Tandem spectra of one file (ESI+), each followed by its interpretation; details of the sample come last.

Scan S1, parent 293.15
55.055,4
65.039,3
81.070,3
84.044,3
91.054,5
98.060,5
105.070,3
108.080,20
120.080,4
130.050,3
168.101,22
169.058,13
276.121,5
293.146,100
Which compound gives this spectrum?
Fragments with one fitting formula: 130.050 C5H8NO3+, 105.070 C8H9+, 98.060 C5H8NO+, 91.054 C7H7+, 84.044 C4H6NO+, 81.070 C6H9+, 65.039 C5H5+, 55.055 C4H7+. Possible markers: 91.054 (benzyl or tropylium). Eluted at 259 s.

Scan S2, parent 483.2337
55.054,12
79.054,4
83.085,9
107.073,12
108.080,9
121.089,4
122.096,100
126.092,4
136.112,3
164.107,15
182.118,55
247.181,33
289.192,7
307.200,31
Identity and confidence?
Fragments with one fitting formula: 164.107 C10H14NO+, 108.080 C7H10N+, 83.085 C6H11+, 55.054 C4H7+. Eluted at 260 s.

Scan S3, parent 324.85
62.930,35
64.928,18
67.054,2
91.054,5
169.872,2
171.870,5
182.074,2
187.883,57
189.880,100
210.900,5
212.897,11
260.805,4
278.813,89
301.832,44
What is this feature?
Likely inorganic or metal-containing ion. (p = 0.80). Eluted at 260 s.

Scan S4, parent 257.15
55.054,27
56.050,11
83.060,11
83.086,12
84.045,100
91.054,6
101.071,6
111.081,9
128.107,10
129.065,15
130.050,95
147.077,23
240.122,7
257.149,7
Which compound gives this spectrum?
Fragments with one fitting formula: 147.077 C5H11N2O3+, 130.050 C5H8NO3+, 128.107 C7H14NO+, 101.071 C4H9N2O+, 91.054 C7H7+, 84.045 C4H6NO+, 83.086 C6H11+, 83.060 C4H7N2+, 56.050 C3H6N+, 55.054 C4H7+. Possible markers: 84.045 (glutamate or glutamine fragment). Eluted at 262 s.

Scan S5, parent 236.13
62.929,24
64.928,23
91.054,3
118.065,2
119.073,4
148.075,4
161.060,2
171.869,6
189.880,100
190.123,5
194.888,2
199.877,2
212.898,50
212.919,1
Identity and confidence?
Likely inorganic or metal-containing ion. (p = 0.80). Eluted at 264 s.

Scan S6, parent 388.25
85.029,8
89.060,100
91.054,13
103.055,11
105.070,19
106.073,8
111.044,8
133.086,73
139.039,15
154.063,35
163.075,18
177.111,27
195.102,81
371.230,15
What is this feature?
Fragments with one fitting formula: 139.039 C7H7O3+, 133.086 C6H13O3+, 111.044 C6H7O2+, 105.070 C8H9+, 103.055 C8H7+, 91.054 C7H7+, 89.060 C4H9O2+, 85.029 C4H5O2+. Possible markers: 133.086 (polyethylene glycol unit), 89.060 (polyethylene glycol unit). Eluted at 260 s.

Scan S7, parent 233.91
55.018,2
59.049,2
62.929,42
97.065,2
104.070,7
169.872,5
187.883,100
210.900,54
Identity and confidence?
Likely inorganic or metal-containing ion. (p = 0.80). Eluted at 264 s.

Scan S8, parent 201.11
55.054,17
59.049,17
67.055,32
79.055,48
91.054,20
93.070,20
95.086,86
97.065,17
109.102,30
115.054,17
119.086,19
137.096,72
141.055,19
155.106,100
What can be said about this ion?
Fragments with one fitting formula: 141.055 C7H9O3+, 59.049 C3H7O+. Eluted at 262 s.

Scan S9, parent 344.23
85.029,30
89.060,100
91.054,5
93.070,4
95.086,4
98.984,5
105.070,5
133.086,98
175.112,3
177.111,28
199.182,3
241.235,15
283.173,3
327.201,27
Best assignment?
Fragments with one fitting formula: 133.086 C6H13O3+, 89.060 C4H9O2+, 85.029 C4H5O2+. Possible markers: 133.086 (polyethylene glycol unit), 89.060 (polyethylene glycol unit). Eluted at 264 s.

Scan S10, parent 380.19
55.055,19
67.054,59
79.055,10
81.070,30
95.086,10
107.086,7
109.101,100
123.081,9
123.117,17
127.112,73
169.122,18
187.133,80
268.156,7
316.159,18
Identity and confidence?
Fragments with one fitting formula: 169.122 C10H17O2+, 127.112 C8H15O+, 123.117 C9H15+, 123.081 C8H11O+, 109.101 C8H13+, 107.086 C8H11+, 95.086 C7H11+, 81.070 C6H9+, 79.055 C6H7+, 67.054 C5H7+. Eluted at 257 s.

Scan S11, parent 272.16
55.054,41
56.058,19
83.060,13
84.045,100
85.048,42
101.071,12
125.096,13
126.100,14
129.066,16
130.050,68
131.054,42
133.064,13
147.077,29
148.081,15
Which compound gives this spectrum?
Fragments with one fitting formula: 130.050 C5H8NO3+, 129.066 C5H9N2O2+, 125.096 C8H13O+, 101.071 C4H9N2O+, 84.045 C4H6NO+, 83.060 C4H7N2+, 55.054 C4H7+. Possible markers: 84.045 (glutamate or glutamine fragment). Eluted at 261 s.

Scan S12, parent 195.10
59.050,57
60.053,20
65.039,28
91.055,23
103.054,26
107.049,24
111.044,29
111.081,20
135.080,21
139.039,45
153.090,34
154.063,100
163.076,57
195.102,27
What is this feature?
Fragments with one fitting formula: 111.081 C7H11O+, 111.044 C6H7O2+, 107.049 C7H7O+, 103.054 C8H7+, 91.055 C7H7+, 65.039 C5H5+, 59.050 C3H7O+. Possible markers: 91.055 (benzyl or tropylium). Eluted at 265 s.

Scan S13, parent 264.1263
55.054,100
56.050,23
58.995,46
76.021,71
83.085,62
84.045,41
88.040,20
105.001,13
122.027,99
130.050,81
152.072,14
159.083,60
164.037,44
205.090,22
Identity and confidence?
Fragments with one fitting formula: 130.050 C5H8NO3+, 88.040 C3H6NO2+, 84.045 C4H6NO+, 83.085 C6H11+, 56.050 C3H6N+, 55.054 C4H7+. Possible markers: 84.045 (glutamate or glutamine fragment). Eluted at 265 s.

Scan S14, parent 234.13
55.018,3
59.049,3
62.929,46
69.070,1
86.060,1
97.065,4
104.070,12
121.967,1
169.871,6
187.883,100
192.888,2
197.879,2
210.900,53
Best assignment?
Likely inorganic or metal-containing ion. (p = 0.80). Eluted at 265 s.

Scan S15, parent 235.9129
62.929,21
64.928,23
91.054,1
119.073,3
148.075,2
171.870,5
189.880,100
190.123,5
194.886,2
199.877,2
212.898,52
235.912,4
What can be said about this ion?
Likely inorganic or metal-containing ion. (p = 0.80). Eluted at 265 s.

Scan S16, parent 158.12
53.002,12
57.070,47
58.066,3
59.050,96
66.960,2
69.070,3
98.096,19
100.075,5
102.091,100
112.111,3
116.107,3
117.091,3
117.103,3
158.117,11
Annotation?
Unknown. Eluted at 259 s.

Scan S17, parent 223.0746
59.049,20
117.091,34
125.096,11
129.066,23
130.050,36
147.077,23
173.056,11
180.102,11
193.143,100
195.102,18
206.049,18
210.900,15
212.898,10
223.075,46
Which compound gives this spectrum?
Fragments with one fitting formula: 130.050 C5H8NO3+, 129.066 C5H9N2O2+, 125.096 C8H13O+, 117.091 C6H13O2+, 59.049 C3H7O+. Eluted at 261 s.

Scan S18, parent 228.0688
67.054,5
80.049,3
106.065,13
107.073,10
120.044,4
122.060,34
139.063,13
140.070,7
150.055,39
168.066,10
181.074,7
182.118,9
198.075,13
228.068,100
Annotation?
Fragments with one fitting formula: 168.066 C8H10NO3+, 122.060 C7H8NO+, 106.065 C7H8N+, 80.049 C5H6N+, 67.054 C5H7+. Eluted at 261 s.

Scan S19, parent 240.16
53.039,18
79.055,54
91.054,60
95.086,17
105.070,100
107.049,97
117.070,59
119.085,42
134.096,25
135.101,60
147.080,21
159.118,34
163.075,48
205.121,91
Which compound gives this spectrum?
Fragments with one fitting formula: 134.096 C9H12N+, 119.085 C9H11+, 107.049 C7H7O+, 105.070 C8H9+, 95.086 C7H11+, 91.054 C7H7+, 79.055 C6H7+, 53.039 C4H5+. Possible markers: 91.054 (benzyl or tropylium). Eluted at 262 s.

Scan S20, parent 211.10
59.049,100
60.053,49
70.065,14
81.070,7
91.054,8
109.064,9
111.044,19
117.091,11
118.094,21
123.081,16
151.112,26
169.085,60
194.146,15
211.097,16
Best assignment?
Fragments with one fitting formula: 91.054 C7H7+, 81.070 C6H9+, 70.065 C4H8N+, 59.049 C3H7O+. Eluted at 258 s.

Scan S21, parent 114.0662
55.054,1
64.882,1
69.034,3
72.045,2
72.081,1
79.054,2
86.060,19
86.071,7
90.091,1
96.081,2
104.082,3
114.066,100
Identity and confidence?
Fragments with one fitting formula: 86.071 C3H8N3+, 86.060 C4H8NO+, 72.045 C3H6NO+, 69.034 C4H5O+, 55.054 C4H7+. Eluted at 259 s.

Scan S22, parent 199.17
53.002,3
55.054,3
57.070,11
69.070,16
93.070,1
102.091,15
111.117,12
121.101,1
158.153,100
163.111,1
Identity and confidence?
Fragments with one fitting formula: 111.117 C8H15+, 69.070 C5H9+, 57.070 C4H9+. Eluted at 257 s.

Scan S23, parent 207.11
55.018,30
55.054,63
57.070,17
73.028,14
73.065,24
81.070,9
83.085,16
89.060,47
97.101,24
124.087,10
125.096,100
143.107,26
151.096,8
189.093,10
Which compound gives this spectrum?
Fragments with one fitting formula: 125.096 C8H13O+, 97.101 C7H13+, 89.060 C4H9O2+, 83.085 C6H11+, 81.070 C6H9+, 73.065 C4H9O+, 73.028 C3H5O2+, 57.070 C4H9+, 55.054 C4H7+. Possible markers: 89.060 (polyethylene glycol unit). Eluted at 258 s.

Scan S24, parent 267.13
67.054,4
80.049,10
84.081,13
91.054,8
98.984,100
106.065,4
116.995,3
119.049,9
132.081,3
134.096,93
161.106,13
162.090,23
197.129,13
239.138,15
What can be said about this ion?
Fragments with one fitting formula: 84.081 C5H10N+, 80.049 C5H6N+. Eluted at 259 s.

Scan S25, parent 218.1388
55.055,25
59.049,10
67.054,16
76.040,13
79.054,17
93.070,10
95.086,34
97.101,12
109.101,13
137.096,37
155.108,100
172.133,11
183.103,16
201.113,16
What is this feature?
Fragments with one fitting formula: 172.133 C9H18NO2+, 109.101 C8H13+, 97.101 C7H13+, 95.086 C7H11+, 76.040 C2H6NO2+, 67.054 C5H7+, 59.049 C3H7O+. Eluted at 262 s.

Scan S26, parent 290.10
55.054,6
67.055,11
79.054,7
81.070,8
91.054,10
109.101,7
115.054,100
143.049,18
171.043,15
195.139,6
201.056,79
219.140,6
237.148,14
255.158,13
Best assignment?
Fragments with one fitting formula: 143.049 C10H7O+, 115.054 C9H7+, 109.101 C8H13+, 91.054 C7H7+, 81.070 C6H9+, 79.054 C6H7+, 67.055 C5H7+, 55.054 C4H7+. Eluted at 260 s.

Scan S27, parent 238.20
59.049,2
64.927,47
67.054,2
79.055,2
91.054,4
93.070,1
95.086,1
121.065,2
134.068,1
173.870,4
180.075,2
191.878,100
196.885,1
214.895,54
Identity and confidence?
Likely inorganic or metal-containing ion. (p = 0.80). Eluted at 263 s.

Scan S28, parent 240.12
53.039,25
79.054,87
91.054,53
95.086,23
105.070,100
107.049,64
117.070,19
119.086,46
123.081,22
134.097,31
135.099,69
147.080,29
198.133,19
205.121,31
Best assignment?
Fragments with one fitting formula: 95.086 C7H11+, 53.039 C4H5+. Eluted at 260 s.

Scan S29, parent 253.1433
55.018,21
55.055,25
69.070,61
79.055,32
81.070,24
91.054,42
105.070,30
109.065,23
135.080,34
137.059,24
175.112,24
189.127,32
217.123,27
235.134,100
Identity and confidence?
Fragments with one fitting formula: 109.065 C7H9O+, 105.070 C8H9+, 91.054 C7H7+, 81.070 C6H9+, 79.055 C6H7+, 69.070 C5H9+, 55.055 C4H7+. Possible markers: 91.054 (benzyl or tropylium). Eluted at 261 s.

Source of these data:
Organism or sample type: Homo sapiens
Mass spectrometer: Q Exactive
Preparation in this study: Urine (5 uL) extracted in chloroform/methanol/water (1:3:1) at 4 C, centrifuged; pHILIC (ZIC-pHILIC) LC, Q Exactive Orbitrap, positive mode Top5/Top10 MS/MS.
Material: urine
Smoking: NonSmoker
Extract: chloroform/methanol/water (1:3:1)
Method: pHILIC, Q Exactive, positive mode MS/MS
Clinical group: resistant hypertension patients
Dataset: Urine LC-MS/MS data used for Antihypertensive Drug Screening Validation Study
